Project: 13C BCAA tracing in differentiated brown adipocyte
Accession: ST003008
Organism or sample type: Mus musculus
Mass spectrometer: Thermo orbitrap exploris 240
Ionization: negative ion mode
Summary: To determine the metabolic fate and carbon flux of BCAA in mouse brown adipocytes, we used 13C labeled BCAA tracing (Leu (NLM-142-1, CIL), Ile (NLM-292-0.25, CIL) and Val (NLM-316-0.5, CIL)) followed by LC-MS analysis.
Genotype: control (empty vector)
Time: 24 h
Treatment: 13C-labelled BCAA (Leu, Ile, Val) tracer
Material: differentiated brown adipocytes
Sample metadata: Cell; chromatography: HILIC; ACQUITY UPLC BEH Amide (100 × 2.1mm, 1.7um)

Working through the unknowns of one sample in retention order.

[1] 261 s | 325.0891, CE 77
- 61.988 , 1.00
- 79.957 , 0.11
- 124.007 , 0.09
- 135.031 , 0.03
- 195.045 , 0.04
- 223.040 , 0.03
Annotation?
Formula candidates: C10H17N2O10- (score 0.36, explains 47%). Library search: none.

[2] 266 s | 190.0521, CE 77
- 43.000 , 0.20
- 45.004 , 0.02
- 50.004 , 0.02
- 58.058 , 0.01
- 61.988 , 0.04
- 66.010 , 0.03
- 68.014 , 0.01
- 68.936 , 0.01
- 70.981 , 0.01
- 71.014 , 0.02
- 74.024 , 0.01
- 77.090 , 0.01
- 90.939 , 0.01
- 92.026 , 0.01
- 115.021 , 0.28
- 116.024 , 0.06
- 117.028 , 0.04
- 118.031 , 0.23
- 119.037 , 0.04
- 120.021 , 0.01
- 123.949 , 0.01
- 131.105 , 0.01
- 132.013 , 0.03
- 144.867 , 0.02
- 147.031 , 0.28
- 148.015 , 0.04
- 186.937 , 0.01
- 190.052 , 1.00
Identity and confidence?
Mass differences fit C2H5NO2 to 115.021. By mass alone: 71.014 C3H3O2-. No confident formula. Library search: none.

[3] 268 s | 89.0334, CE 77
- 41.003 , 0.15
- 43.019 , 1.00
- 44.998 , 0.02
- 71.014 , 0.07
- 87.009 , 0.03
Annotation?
No confident formula. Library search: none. The spectrum may be mixed.

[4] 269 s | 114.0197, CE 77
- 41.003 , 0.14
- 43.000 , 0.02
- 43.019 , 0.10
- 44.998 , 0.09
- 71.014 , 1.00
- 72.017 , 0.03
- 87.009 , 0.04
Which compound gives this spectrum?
Mass differences fit HNCO to 71.014. By mass alone: 71.014 C3H3O2-, 43.019 C2H3O-, 41.003 C2HO-. No confident formula. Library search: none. The spectrum may be mixed.

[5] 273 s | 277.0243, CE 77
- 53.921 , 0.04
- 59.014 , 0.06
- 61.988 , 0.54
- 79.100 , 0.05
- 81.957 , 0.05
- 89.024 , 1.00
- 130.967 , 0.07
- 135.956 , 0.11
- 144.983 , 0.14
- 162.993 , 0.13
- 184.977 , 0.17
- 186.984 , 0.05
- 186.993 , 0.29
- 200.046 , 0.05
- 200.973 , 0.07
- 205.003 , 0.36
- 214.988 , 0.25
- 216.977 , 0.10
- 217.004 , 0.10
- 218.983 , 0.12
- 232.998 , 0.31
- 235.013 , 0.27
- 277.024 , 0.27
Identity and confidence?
Mass differences fit C2H2O to 235.013, C5H8O4 to 144.983. By mass alone: 89.024 C3H5O3-, 59.014 C2H3O2-. No confident formula. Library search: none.

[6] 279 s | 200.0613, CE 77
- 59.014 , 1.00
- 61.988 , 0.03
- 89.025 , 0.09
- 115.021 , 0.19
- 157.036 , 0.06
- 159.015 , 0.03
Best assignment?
No confident formula. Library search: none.

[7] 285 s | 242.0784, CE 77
- 61.988 , 0.07
- 81.046 , 0.02
- 109.041 , 0.24 <C5H5N2O- (C4H7NO4 lost)>
- 110.025 , 0.09 <C5H4NO2- (C4H8N2O3 lost)>
- 110.036 , 0.02
- 111.020 , 0.07 <C4H3N2O2- (C5H9NO3 lost)>
- 140.036 , 0.10 <C6H6NO3- (C3H6N2O2 lost)>
- 142.881 , 0.02
- 153.031 , 1.00 <C6H5N2O3- (C3H7NO2 lost)>
- 183.041 , 0.13 <C7H7N2O4- (C2H5NO lost)>
Annotation?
Tentatively NCC1OC(c2c[nH]c(=O)[nH]c2=O)C(O)C1O (C9H13N3O5, [M-H]-).
Ranked candidates for C9H13N3O5 [M-H]-: 0.60 NCC1OC(c2c[nH]c(=O)[nH]c2=O)C(O)C1O | 0.08 O=c1[nH]cc(C2NC(CO)C(O)C2O)c(=O)[nH]1 | 0.03 CC(=O)NCC(O)C(O)c1cc(=O)[nH][nH]c1=O | 0.29 not listed

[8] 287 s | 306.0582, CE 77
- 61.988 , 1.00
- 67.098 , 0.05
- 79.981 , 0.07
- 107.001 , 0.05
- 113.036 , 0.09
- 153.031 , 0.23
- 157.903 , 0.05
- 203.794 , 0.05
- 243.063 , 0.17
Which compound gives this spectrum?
Formula candidates: C9H12N3O9- (score 0.86, explains 66%). Assuming C9H12N3O9-: fragments: 153.031 C6H5N2O3-, 113.036 C4H5N2O2-. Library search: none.

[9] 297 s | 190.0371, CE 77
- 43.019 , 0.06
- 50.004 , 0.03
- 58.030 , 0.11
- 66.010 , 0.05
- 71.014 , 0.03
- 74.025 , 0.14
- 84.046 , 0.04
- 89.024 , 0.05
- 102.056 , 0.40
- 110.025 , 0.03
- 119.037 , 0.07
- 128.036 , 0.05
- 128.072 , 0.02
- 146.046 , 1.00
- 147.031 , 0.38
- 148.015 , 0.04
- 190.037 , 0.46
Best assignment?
Ion C7H4N5O2-, likely [M-H]- of C7H5N5O2; structure open. The spectrum may be mixed.

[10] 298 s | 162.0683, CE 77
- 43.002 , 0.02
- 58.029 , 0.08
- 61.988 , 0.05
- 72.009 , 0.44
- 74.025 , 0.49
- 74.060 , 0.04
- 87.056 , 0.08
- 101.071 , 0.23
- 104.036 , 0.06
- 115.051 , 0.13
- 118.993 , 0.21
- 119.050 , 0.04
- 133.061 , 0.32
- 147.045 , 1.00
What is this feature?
No confident formula. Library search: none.

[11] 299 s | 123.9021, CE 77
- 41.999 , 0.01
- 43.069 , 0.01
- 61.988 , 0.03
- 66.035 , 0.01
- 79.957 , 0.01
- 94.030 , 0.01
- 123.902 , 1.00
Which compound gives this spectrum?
No confident formula. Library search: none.

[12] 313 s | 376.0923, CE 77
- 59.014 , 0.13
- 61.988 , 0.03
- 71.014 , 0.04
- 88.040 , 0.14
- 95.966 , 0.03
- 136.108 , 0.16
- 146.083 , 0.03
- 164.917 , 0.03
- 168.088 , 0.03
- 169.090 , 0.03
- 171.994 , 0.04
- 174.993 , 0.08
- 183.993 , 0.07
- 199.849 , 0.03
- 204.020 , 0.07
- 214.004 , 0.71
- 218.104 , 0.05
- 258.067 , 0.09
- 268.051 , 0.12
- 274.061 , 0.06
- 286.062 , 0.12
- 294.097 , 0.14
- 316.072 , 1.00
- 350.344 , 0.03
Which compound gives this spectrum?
Mass differences fit C2H4O2 to 316.072. By mass alone: 88.040 C3H6NO2-, 59.014 C2H3O2-. Formula candidates: C11H24NO9P2- (score 0.24, explains 83%). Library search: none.

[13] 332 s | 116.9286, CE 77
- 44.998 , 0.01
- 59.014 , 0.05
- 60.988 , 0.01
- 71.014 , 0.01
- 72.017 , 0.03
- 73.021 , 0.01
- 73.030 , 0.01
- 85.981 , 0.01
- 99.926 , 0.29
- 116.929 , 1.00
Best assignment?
No confident formula. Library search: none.

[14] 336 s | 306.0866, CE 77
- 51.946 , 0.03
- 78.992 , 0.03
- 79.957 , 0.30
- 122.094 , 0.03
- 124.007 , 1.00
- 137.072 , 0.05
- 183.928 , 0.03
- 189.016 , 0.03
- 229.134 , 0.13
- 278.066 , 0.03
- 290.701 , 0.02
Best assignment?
Formula candidates: C8H20NO9S- (score 0.31, explains 47%). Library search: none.

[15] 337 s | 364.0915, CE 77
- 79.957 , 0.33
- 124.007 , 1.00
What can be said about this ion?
Formula candidates: C10H22NO11S- (score 0.46, explains 75%). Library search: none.
